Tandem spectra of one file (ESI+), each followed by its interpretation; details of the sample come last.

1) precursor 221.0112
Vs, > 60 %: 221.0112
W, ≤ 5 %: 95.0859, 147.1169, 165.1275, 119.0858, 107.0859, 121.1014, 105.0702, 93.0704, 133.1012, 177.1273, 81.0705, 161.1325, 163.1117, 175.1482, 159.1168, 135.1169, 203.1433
By mass alone: 81.0705 C6H9+. Elutes at 5.1 min.

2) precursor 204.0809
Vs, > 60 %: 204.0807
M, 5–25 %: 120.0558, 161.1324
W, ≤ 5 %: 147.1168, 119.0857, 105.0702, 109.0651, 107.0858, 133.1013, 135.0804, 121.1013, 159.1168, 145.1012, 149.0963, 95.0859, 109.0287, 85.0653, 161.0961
By mass alone: 109.0651 C7H9O+, 95.0859 C7H11+, 85.0653 C5H9O+. Elutes at 5.1 min.

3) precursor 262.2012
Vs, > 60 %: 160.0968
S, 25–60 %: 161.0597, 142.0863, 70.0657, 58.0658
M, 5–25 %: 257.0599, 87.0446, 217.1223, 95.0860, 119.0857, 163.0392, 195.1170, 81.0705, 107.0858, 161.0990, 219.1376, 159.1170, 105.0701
Ion C13H28NO4+, likely [M+H]+ of C13H27NO4; structure open. Estimated probability 0.80. Elutes at 5.1 min.

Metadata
Source given for the study: environmental samples
Instrument: Q Exactive HF
Preparation in this study: Soil extracts analysed by LC-MS/MS on a Q Exactive HF in positive mode.
Setting: forest
Method: positive mode LC-MS/MS, Q Exactive HF
Material: forest soil
Title: Tuebingen Forest Soil Meta-Metabolome
